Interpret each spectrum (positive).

MsmsSpectrum(Title=1, SelectedIonMz=283.1746, Charge="1+", x=np.array([55.0549, 67.0548, 69.0705, 81.0704, 83.0860, 89.0602, 95.0860, 98.9757, 133.0860, 146.0600]), y=np.array([202, 200, 135, 257, 116, 999, 198, 107, 315, 410]), assignment=["C4H7+", "C5H7+", "C5H9+", "C6H9+", "C6H11+", "C4H9O2+", "C7H11+", "", "C6H13O3+", ""])
Result: [M+H]+ of C12H26O7; best candidate, uncertain: Hexaethylene glycol, OCCOCCOCCOCCOCCOCCO. RT = 394 s.
Candidates for C12H26O7 [M+H]+, with the chance of each: Hexaethylene glycol, OCCOCCOCCOCCOCCOCCO (63%) | not listed (37%)

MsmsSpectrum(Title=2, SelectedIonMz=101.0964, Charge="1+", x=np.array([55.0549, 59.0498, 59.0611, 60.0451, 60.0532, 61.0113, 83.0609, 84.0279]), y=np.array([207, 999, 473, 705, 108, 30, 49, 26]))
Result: Best ion formula, uncertain: C6H13O+. The call may need more than this one scan. RT = 337 s

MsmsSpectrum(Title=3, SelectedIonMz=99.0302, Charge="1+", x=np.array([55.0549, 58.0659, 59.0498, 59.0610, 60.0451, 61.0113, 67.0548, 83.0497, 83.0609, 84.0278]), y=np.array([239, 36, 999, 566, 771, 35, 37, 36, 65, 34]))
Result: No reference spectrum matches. No formula scored well. Small ions: 60.0451 C2H6NO+. RT = 328 s

MsmsSpectrum(Title=4, SelectedIonMz=284.2059, Charge="1+", x=np.array([56.9654, 69.0706, 89.0602, 98.9759, 133.0859, 151.0965, 152.0569, 177.1122, 195.1226, 239.1488]), y=np.array([62, 47, 999, 59, 765, 72, 104, 125, 99, 595]), assignment=["", "C5H9+", "C4H9O2+", "", "C6H13O3+", "C6H15O4+", "", "", "C8H19O5+ (loss of C4H11NO)", "C10H23O6+ (loss of C2H7N)"])
Result: [M+NH4]+ of C12H26O6; best candidate, uncertain: 3,6,9,12,15-Pentaoxaheptadecan-1-ol, CCOCCOCCOCCOCCOCCO. RT = 331 s.
Candidates for C12H26O6 [M+NH4]+, with the chance of each: 3,6,9,12,15-Pentaoxaheptadecan-1-ol, CCOCCOCCOCCOCCOCCO (52%) | not listed (48%)

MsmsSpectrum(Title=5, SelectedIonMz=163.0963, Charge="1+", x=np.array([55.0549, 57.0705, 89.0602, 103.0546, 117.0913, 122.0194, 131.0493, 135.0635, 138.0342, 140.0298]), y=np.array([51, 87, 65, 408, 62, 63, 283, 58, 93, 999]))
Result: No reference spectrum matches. No formula scored well. Small ions: 117.0913 C6H13O2+, 89.0602 C4H9O2+, 57.0705 C4H9+, 55.0549 C4H7+. RT = 401 s

MsmsSpectrum(Title=6, SelectedIonMz=342.2116, Charge="1+", x=np.array([81.0705, 85.0290, 87.0446, 89.0602, 99.0809, 103.0394, 117.0913, 131.0705, 133.0860, 163.0965]), y=np.array([81, 202, 80, 128, 154, 326, 999, 102, 121, 64]), assignment=["C6H9+", "C4H5O2+", "C4H7O2+", "C4H9O2+", "C6H11O+", "C4H7O3+", "C6H13O2+", "C6H11O3+", "C6H13O3+", "C7H15O4+"])
Result: C14H32NO8+; most likely C14H28O8 as [M+NH4]+. No structure assigned. RT = 402 s

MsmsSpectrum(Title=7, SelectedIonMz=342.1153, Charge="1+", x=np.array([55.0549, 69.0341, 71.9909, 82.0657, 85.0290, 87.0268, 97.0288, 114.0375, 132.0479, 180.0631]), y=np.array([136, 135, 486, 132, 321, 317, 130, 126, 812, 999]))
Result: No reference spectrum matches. No formula scored well. Losses from the precursor: C6H10O5 to 180.0631. Small ions: 97.0288 C5H5O2+, 85.0290 C4H5O2+, 82.0657 C5H8N+, 69.0341 C4H5O+, 55.0549 C4H7+. RT = 365 s

MsmsSpectrum(Title=8, SelectedIonMz=328.2322, Charge="1+", x=np.array([56.9654, 70.0658, 89.0602, 133.0860, 177.1121, 207.2189, 236.1147, 283.0427, 283.1754, 283.8162]), y=np.array([60, 51, 999, 587, 197, 46, 46, 43, 145, 44]), assignment=["", "", "C4H9O2+", "C6H13O3+", "C8H17O4+", "", "", "", "C12H27O7+ (loss of C2H7N)", ""])
Result: [M+NH4]+ of C14H30O7; best candidate, uncertain: CCOCCOCCOCCOCCOCCOCCO. Class: Organooxygen compounds. RT = 394 s.
Candidates for C14H30O7 [M+NH4]+, with the chance of each: CCOCCOCCOCCOCCOCCOCCO (60%) | not listed (40%)

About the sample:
Source: Arabidopsis thaliana
Instrument: Q Exactive
Setting: ambient light
Treatment: wounding
Material: leaves
Time: 1 h after wounding
Extract: methanol-water (1:1)
Method: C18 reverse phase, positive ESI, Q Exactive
Genotype: sulfotransferase 2a mutant
Dataset: Athaliana WT mutant 0-6h positive mode
MassIVE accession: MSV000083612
